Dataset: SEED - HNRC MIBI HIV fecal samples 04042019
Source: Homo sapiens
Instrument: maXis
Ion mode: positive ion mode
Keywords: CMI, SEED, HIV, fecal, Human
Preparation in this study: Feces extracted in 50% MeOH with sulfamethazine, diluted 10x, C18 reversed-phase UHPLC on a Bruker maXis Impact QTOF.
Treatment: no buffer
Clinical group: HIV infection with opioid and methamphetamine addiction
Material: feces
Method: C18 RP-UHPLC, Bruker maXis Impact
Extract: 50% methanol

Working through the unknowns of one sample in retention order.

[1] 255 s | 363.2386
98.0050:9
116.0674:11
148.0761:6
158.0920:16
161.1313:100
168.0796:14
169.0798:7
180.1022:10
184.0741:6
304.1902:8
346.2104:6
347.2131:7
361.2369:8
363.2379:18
Candidate ion formulas, none certain: C19H31N4O3+ (score 0.70, explains 49%). Top candidate: [M+H]+ of C19H30N4O3. If C19H31N4O3+: peaks explained: 346.2104 C19H28N3O3+, 184.0741 C12H10NO+, 168.0796 C12H10N+, 161.1313 C12H17+.

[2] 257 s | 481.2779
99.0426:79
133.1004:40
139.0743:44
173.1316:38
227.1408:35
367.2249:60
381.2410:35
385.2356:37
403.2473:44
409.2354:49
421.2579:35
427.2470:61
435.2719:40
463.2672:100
Ion C26H41O8+, likely [M+H]+ of C26H40O8; structure open. (p = 0.83).
Fragment ions: 99.0426 C5H7O2+ | 133.1004 C10H13+ | 139.0743 C8H11O2+ | 173.1316 C13H17+ | 227.1408 C16H19O+ | 367.2249 C24H31O3+ | 381.2410 C25H33O3+ | 385.2356 C24H33O4+ (loss of C2H8O4) | 409.2354 C26H33O4+ (loss of H8O4) | 435.2719 C25H39O6+ (loss of CH2O2) | 463.2672 C26H39O7+ (loss of H2O)

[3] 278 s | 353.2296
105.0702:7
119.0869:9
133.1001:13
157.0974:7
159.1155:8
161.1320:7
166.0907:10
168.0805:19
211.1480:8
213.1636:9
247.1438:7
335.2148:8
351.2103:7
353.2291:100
Tentative composition C18H34NaO5+. A better scan would help confirm this.
